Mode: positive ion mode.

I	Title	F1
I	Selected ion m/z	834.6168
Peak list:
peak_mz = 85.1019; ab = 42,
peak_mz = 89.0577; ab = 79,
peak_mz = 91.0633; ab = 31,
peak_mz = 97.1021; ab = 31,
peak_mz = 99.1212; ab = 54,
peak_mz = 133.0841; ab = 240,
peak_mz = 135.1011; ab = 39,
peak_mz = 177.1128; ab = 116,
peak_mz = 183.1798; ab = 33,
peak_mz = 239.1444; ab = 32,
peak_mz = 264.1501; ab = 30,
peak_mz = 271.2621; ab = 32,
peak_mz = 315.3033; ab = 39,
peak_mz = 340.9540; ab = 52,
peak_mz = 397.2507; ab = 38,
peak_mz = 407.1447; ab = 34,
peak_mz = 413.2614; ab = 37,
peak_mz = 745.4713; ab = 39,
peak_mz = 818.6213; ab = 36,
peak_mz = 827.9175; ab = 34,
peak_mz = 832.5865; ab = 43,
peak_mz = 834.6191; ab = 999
Best ion formula, uncertain: C41H88NO15+. This scan alone may not settle the call. RT 6.4 min.

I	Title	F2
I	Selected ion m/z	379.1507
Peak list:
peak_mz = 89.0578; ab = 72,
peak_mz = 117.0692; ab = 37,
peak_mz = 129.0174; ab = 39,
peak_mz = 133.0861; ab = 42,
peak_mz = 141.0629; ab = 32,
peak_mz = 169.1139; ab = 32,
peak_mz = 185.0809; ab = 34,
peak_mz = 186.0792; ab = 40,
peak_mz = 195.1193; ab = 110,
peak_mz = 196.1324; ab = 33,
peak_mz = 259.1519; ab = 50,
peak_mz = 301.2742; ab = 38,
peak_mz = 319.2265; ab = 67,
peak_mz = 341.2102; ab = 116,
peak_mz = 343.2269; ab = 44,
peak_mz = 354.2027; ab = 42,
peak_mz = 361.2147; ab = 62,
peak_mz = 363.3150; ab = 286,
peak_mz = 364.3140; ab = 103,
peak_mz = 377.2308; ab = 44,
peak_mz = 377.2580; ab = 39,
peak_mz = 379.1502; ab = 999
Small ions: 133.0861 C6H13O3+, 117.0692 C9H9+. RT 6.4 min.

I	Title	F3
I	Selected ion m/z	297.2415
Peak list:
peak_mz = 81.0687; ab = 380; assignment = C6H9+,
peak_mz = 95.0831; ab = 224,
peak_mz = 109.0978; ab = 142,
peak_mz = 121.1020; ab = 81,
peak_mz = 123.1153; ab = 288,
peak_mz = 127.1106; ab = 134; assignment = C8H15O+,
peak_mz = 135.1158; ab = 161; assignment = C10H15+,
peak_mz = 136.1205; ab = 100,
peak_mz = 137.0929; ab = 114,
peak_mz = 149.1364; ab = 92,
peak_mz = 153.1214; ab = 116,
peak_mz = 155.1400; ab = 340,
peak_mz = 169.1223; ab = 999; assignment = C10H17O2+,
peak_mz = 170.1241; ab = 183,
peak_mz = 183.1370; ab = 502; assignment = C11H19O2+,
peak_mz = 184.1404; ab = 110,
peak_mz = 209.1506; ab = 142,
peak_mz = 251.2357; ab = 509; assignment = C17H31O+ (loss of CH2O2),
peak_mz = 261.2287; ab = 134,
peak_mz = 279.2301; ab = 948; assignment = C18H31O2+ (loss of H2O),
peak_mz = 280.2384; ab = 79,
peak_mz = 297.2404; ab = 613; assignment = C18H33O3+ precursor
C18H33O3+; most likely C18H32O3 as [M+H]+. No structure assigned. This scan alone may not settle the call. RT 6.3 min.

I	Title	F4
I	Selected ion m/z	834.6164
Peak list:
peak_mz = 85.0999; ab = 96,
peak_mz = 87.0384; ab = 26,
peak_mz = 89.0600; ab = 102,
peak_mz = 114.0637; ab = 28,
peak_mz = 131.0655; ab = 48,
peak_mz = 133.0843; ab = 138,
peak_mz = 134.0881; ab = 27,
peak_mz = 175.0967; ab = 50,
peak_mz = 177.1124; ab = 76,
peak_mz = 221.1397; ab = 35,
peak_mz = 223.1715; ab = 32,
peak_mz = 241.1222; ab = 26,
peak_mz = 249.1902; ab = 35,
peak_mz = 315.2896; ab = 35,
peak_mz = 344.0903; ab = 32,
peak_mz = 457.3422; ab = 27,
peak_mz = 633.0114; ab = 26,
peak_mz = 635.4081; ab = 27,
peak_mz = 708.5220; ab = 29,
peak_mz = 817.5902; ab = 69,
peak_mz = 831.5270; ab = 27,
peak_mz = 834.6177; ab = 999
Best ion formula, uncertain: C41H88NO15+. This scan alone may not settle the call. RT 6.4 min.

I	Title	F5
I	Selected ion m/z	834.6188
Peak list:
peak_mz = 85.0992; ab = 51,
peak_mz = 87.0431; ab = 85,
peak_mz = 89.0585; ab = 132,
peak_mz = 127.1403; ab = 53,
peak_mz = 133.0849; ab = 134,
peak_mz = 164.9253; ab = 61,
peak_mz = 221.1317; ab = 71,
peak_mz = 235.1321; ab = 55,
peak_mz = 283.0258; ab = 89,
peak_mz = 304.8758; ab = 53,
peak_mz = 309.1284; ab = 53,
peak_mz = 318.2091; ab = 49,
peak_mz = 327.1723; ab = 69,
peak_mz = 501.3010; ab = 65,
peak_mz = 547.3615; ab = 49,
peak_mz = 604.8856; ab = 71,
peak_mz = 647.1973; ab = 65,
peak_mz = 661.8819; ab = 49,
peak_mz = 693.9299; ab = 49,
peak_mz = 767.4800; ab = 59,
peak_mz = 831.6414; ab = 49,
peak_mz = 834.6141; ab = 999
Best ion formula, uncertain: C41H88NO15+. This scan alone may not settle the call. RT 6.4 min.

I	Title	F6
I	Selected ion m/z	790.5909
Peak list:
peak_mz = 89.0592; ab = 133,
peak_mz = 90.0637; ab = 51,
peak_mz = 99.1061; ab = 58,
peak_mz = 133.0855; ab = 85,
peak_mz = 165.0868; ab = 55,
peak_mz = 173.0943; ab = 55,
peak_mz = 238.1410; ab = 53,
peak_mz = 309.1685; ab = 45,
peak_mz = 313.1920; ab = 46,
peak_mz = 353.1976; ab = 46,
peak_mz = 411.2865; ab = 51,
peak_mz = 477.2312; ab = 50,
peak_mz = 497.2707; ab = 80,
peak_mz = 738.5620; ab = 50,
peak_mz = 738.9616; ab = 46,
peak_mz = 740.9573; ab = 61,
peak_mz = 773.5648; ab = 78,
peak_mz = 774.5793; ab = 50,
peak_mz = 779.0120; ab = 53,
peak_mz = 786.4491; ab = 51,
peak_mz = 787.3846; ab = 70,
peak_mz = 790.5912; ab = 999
Best ion formula, uncertain: C39H84NO14+. This scan alone may not settle the call. RT 6.4 min.

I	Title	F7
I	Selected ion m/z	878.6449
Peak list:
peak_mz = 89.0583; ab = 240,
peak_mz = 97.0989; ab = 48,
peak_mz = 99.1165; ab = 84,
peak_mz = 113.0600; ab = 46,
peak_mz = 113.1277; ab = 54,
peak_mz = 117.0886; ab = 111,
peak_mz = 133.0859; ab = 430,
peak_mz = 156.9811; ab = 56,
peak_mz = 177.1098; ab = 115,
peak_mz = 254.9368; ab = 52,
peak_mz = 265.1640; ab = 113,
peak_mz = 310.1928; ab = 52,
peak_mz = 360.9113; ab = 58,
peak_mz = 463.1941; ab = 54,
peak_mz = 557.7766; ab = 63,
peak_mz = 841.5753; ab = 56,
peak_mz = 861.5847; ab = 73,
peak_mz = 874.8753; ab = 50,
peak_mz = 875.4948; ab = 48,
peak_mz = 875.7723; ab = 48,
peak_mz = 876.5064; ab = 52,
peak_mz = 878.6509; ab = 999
Small ions: 133.0859 C6H13O3+, 113.0600 C6H9O2+, 99.1165 C7H15+. RT 6.4 min.

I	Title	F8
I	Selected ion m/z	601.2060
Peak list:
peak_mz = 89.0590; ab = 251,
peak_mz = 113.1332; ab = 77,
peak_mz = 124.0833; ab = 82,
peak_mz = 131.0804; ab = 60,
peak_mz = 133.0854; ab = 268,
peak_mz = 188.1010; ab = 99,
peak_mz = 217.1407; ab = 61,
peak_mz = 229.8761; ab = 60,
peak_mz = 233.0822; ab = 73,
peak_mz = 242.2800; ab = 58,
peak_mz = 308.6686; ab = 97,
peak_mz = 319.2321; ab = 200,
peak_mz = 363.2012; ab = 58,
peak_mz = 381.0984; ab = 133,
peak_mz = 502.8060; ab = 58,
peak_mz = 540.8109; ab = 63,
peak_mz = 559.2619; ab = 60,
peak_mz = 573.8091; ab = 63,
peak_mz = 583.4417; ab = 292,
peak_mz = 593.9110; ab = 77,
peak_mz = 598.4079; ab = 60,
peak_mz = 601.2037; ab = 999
Small ions: 131.0804 C5H11N2O2+, 113.1332 C8H17+, 89.0590 C4H9O2+. RT 6.4 min.

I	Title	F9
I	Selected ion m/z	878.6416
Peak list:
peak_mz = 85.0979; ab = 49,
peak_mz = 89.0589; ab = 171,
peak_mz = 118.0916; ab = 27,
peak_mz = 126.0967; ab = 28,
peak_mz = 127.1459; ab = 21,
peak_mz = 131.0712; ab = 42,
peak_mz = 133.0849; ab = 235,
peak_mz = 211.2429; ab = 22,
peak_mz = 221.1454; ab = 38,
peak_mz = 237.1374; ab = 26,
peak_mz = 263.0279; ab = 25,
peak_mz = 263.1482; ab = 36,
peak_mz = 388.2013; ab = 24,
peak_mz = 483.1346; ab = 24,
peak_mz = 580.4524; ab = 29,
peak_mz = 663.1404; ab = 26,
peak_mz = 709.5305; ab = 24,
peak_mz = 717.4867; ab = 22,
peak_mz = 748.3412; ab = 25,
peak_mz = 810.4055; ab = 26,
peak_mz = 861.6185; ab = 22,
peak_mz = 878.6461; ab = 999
Small ions: 89.0589 C4H9O2+. RT 6.4 min.

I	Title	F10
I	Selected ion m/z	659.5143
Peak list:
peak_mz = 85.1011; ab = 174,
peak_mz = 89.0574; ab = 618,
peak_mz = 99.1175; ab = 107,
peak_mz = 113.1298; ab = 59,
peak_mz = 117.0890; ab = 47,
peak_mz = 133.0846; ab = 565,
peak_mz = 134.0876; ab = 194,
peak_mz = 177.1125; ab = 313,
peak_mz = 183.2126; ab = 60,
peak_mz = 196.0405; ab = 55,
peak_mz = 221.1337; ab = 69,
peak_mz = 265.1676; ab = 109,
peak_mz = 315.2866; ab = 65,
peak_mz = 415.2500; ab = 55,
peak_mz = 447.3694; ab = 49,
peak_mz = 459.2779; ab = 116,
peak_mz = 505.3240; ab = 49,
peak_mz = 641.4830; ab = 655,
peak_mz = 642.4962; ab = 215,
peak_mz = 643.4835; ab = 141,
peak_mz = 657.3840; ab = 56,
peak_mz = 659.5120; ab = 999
Small ions: 99.1175 C7H15+, 85.1011 C6H13+. RT 6.5 min.

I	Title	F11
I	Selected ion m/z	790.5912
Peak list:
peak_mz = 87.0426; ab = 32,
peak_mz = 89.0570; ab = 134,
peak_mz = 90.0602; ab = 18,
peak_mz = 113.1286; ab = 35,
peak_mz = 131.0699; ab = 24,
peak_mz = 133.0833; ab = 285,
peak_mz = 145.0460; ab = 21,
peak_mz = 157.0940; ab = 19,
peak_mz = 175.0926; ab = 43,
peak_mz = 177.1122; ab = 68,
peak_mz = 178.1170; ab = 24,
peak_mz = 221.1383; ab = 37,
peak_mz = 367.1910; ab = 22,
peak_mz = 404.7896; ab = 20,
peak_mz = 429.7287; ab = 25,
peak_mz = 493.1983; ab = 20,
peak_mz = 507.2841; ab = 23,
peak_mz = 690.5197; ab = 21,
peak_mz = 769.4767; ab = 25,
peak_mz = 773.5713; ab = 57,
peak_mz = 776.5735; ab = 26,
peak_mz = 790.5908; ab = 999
Best ion formula, uncertain: C39H84NO14+. This scan alone may not settle the call. RT 6.4 min.

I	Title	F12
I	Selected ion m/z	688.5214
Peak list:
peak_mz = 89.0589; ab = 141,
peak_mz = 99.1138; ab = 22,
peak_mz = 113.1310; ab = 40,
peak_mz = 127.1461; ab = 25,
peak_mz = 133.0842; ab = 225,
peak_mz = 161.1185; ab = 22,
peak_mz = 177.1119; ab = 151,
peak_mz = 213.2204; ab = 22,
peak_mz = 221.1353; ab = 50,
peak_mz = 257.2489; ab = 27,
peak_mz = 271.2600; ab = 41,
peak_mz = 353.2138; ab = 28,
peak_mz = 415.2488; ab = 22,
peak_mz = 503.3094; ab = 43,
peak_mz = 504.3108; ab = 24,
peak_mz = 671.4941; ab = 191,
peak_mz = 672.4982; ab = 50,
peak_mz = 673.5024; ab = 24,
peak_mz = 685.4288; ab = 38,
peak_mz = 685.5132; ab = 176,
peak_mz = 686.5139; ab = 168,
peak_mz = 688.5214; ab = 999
The ion is C34H74NO12+. This scan alone may not settle the call. RT 6.5 min.

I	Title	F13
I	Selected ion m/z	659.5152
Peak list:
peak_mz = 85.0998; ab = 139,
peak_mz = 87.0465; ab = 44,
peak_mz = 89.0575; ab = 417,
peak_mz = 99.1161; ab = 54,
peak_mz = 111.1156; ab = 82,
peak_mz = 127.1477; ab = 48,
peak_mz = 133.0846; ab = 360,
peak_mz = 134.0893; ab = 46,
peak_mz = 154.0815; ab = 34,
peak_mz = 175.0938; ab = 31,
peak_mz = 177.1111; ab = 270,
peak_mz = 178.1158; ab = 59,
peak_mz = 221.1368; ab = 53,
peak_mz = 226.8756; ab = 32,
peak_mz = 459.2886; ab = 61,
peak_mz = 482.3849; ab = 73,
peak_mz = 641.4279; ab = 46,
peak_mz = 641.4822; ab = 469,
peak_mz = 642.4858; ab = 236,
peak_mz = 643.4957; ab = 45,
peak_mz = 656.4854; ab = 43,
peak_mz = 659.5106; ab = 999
Losses from the precursor: NH3 to 642.4858. Small ions: 127.1477 C9H19+, 111.1156 C8H15+, 99.1161 C7H15+. RT 6.5 min.

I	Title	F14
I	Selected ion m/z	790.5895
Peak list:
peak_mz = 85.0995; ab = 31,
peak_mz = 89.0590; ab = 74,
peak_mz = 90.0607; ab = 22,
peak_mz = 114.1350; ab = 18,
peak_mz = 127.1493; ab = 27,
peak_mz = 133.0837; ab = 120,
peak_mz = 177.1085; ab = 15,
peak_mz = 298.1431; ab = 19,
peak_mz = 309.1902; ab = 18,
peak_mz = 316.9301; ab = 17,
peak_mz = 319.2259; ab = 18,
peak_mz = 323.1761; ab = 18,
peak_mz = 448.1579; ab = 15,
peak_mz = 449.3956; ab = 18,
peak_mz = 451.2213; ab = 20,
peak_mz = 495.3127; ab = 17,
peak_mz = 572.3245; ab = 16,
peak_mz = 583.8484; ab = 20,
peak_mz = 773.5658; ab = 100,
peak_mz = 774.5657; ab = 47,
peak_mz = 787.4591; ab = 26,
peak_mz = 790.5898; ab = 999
Best ion formula, uncertain: C39H84NO14+. This scan alone may not settle the call. RT 6.4 min.

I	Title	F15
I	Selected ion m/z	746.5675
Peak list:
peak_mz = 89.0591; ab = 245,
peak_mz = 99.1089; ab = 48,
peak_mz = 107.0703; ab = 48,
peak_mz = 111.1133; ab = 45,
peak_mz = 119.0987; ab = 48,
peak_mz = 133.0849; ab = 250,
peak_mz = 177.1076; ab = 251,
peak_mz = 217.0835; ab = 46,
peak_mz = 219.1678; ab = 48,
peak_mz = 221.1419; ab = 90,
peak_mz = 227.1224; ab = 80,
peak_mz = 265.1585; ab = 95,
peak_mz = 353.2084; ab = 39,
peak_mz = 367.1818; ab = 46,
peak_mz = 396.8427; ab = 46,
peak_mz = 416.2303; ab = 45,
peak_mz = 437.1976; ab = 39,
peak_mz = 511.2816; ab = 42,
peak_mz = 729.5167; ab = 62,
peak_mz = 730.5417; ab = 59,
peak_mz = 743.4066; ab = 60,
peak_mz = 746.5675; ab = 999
Small ions: 107.0703 C4H11O3+, 89.0591 C4H9O2+. RT 6.4 min.

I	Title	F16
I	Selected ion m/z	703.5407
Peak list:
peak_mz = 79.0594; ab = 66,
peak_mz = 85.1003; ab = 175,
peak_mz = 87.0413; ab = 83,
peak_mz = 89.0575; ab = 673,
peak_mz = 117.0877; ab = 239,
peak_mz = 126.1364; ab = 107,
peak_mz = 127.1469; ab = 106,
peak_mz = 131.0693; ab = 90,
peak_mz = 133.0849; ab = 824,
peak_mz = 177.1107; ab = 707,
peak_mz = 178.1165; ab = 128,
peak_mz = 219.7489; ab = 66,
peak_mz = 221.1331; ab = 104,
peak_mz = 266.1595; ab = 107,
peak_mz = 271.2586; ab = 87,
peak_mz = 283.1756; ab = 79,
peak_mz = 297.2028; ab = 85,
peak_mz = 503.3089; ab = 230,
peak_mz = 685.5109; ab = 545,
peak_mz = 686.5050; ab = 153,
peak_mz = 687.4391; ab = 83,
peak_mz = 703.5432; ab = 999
Small ions: 127.1469 C9H19+, 85.1003 C6H13+. RT 6.5 min.

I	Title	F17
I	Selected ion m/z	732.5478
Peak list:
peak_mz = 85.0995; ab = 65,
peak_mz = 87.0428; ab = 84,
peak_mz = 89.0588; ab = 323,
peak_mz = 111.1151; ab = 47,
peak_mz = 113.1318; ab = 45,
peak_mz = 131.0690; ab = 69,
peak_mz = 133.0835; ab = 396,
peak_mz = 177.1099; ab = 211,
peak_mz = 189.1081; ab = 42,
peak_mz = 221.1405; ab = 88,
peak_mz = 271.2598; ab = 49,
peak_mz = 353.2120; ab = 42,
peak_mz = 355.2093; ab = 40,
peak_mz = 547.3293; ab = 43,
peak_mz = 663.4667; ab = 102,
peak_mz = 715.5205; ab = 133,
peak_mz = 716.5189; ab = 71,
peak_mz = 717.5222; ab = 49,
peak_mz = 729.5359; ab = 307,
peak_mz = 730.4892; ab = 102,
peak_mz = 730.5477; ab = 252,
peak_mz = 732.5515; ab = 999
Losses from the precursor: NH3 to 715.5205. Small ions: 113.1318 C8H17+, 89.0588 C4H9O2+. RT 6.5 min.

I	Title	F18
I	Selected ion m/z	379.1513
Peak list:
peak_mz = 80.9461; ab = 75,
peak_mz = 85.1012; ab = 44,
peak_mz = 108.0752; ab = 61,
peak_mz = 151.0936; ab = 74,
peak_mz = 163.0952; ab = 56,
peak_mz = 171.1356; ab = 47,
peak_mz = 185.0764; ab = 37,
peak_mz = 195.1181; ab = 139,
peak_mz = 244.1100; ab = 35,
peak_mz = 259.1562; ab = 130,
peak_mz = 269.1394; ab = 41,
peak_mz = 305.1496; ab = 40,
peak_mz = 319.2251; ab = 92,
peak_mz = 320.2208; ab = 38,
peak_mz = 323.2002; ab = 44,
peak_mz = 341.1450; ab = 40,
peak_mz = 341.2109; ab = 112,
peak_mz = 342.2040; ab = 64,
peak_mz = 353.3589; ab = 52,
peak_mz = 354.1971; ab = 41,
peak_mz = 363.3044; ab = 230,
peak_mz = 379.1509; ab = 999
Losses from the precursor: C2H2O3 to 305.1496. Small ions: 85.1012 C6H13+. RT 6.4 min.

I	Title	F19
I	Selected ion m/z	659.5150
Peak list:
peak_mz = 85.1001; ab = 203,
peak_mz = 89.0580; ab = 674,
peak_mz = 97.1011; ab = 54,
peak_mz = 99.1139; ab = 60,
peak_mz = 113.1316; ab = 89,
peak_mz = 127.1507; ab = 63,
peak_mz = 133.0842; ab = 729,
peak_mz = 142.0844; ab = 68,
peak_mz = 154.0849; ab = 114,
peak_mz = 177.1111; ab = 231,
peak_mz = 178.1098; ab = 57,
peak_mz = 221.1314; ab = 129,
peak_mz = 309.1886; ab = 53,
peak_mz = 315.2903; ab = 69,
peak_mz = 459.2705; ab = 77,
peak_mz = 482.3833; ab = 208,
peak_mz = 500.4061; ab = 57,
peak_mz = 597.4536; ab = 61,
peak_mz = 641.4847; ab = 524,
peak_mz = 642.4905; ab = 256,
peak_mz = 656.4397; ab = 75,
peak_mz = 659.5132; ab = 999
Small ions: 113.1316 C8H17+, 97.1011 C7H13+, 85.1001 C6H13+. RT 6.5 min.

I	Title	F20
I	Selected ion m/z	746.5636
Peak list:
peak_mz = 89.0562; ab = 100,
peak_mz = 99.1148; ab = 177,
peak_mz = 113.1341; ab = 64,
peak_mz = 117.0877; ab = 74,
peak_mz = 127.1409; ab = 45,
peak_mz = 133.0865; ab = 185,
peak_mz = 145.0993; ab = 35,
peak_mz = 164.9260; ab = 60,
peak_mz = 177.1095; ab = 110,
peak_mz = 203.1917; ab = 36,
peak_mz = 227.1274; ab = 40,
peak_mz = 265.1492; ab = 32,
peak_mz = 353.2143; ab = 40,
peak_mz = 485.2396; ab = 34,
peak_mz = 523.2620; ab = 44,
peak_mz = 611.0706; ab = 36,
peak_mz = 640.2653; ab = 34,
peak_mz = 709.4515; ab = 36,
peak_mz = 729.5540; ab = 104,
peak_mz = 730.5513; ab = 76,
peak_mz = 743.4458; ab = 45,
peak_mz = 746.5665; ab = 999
C37H80NO13+; most likely C37H76O13 as [M+NH4]+. No structure assigned. RT 6.4 min.

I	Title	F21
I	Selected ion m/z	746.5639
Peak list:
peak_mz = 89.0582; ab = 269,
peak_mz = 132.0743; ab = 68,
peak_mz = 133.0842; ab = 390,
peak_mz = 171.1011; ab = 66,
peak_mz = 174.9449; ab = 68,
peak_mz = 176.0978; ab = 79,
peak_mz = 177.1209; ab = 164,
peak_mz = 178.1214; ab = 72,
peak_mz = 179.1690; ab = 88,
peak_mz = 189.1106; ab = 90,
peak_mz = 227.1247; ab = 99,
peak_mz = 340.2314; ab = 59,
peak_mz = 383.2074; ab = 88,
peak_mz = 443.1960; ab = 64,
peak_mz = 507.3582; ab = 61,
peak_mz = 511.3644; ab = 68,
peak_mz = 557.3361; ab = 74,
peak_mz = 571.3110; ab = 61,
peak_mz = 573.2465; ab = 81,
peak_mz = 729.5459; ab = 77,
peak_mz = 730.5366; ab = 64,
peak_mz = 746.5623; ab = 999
Best ion formula, uncertain: C37H80NO13+. RT 6.4 min.

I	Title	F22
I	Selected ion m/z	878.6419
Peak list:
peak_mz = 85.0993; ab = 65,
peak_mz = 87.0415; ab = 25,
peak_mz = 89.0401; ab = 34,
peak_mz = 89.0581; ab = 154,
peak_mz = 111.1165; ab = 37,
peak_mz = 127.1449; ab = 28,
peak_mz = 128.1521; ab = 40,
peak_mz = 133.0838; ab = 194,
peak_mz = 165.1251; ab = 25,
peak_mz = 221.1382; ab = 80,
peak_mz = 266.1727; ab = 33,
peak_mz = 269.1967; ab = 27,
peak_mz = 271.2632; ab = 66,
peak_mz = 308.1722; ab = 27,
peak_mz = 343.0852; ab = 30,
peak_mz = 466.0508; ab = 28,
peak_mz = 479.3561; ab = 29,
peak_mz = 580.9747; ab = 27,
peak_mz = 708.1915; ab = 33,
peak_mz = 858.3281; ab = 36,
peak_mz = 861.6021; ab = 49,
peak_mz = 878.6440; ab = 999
Best ion formula, uncertain: C43H92NO16+. This scan alone may not settle the call. RT 6.5 min.

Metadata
Species: Homo sapiens
MS platform: maXis
Study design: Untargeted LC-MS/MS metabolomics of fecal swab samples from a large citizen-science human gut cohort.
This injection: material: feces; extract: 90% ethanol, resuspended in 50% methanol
Dataset: AmericanGut3K dataset
